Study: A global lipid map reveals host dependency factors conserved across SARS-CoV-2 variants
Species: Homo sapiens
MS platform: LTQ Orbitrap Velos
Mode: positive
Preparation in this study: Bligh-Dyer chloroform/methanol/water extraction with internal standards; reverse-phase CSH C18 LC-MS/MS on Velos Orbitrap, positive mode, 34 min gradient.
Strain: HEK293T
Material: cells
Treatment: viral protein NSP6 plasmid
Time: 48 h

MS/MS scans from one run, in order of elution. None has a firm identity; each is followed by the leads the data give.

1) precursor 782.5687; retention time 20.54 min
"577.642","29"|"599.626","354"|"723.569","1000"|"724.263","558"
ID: Probably PC O-34:2;O, C42H82NO8P, as [M+Na]+. This scan alone may not settle the call.
Peaks: 723.569 = C41H81NaO6P+ (loss of CHNO2)

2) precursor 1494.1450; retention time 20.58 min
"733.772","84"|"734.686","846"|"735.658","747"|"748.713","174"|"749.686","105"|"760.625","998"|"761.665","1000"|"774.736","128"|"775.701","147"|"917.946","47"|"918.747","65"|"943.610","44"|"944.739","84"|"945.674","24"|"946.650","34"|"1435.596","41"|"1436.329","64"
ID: Best ion formula, uncertain: C80H164N2NaO16P2+. Another ion of the same compound would help confirm this. Much of the strong signal is not assigned to this ion.

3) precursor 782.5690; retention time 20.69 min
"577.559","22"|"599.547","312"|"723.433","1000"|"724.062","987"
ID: The ion is C42H82NNaO8P+. This scan alone may not settle the call. Much of the strong signal is not assigned to this ion.

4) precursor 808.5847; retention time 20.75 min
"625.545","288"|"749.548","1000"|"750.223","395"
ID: The ion is C44H84NNaO8P+. Class: Glycerophospholipids. This scan alone may not settle the call.
Peaks: 749.548 = C42H79NaO7P+ (loss of C2H5NO)

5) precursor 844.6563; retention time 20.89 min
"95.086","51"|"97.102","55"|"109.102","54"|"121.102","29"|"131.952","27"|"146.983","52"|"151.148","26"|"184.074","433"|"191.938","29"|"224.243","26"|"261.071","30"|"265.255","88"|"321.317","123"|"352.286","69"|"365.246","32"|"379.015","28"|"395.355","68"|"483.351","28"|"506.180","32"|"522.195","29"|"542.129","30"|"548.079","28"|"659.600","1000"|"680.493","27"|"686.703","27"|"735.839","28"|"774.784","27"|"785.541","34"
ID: Small ions: 109.102 C8H13+, 97.102 C7H13+, 95.086 C7H11+. No confident formula. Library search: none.

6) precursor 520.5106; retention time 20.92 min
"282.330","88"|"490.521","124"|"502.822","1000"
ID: Reads as inorganic or metal-containing ion.

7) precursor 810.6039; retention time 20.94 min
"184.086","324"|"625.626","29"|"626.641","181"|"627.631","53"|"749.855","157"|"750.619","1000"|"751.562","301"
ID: C46H85NO8P+; most likely C46H84NO8P as [M+H]+. No structure assigned. Class: Glycerophospholipids. This scan alone may not settle the call.

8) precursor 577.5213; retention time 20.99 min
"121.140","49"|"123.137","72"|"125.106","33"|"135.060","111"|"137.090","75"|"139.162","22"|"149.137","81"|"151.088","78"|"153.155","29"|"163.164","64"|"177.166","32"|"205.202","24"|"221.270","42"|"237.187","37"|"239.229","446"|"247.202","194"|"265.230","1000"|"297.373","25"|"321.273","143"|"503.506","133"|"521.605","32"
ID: Best ion formula, uncertain: C37H69O4+. Much of the strong signal is not assigned to this ion.

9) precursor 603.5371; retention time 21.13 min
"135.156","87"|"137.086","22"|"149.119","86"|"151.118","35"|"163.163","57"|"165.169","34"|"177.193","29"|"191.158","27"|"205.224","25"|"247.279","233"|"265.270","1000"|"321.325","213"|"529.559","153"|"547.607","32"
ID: The ion is C39H71O4+. This scan alone may not settle the call. Much of the strong signal is not assigned to this ion.

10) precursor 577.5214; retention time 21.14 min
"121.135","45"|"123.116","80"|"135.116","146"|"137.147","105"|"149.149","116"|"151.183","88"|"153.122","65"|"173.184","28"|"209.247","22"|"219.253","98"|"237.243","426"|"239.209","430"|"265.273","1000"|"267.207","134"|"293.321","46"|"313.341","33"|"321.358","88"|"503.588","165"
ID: Best ion formula, uncertain: C37H69O4+. Much of the strong signal is not assigned to this ion.

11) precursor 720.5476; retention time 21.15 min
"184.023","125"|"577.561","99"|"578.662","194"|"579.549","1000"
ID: Best ion formula, uncertain: C39H77NO8P+. What was isolated is the M+2 isotope of that ion.

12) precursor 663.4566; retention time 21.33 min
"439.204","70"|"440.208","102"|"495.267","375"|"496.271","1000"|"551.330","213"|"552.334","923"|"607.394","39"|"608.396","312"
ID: Likely Tris(2,4-di-tert-butylphenyl)phosphate, CC(C)(C)c1ccc(OP(=O)(Oc2ccc(C(C)(C)C)cc2C(C)(C)C)Oc2ccc(C(C)(C)C)cc2C(C)(C)C)c(C(C)(C)C)c1 (C42H63O4P, [M+H]+).

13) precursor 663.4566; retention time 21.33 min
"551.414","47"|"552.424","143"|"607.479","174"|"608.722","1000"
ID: The ion is C42H64O4P+. This scan alone may not settle the call. Much of the strong signal is not assigned to this ion.

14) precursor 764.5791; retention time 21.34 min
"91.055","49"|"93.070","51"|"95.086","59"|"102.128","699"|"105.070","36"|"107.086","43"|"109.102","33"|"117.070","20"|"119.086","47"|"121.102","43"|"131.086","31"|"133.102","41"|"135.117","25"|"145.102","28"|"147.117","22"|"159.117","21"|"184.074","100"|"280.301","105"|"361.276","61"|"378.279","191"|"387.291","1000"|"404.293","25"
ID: Small ions: 102.128 C6H16N+, 95.086 C7H11+, 93.070 C7H9+. No confident formula. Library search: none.

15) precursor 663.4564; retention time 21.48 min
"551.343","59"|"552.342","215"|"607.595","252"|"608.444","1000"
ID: The ion is C42H64O4P+. This scan alone may not settle the call. Much of the strong signal is not assigned to this ion.

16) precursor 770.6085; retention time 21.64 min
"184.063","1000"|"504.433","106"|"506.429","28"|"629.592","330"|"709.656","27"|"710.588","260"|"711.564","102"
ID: The ion is C44H85NO7P+.

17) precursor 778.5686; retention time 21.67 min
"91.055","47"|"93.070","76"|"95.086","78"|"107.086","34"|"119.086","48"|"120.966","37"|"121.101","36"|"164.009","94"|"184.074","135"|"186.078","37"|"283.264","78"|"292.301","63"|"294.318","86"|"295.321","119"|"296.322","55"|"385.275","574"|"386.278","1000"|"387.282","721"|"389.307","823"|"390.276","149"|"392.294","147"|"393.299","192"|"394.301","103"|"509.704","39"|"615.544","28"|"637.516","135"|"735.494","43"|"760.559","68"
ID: Best ion formula, uncertain: C45H79NO7P+. What was isolated is the M+2 isotope of that ion.

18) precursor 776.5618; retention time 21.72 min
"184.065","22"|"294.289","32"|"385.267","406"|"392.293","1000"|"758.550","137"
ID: Best ion formula, uncertain: C45H79NO7P+. Class: Glycerophospholipids.
Peaks: 392.293 = C20H43NO4P+ | 758.550 = C45H77NO6P+ (loss of H2O)

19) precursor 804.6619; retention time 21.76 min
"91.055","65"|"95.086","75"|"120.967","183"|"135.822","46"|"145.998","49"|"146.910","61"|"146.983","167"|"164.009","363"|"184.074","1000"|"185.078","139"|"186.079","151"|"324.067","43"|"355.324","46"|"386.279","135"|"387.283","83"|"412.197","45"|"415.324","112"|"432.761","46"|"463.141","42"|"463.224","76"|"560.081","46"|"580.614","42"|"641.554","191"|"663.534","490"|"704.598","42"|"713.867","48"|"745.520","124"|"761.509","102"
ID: Small ions: 95.086 C7H11+, 91.055 C7H7+. No confident formula. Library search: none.
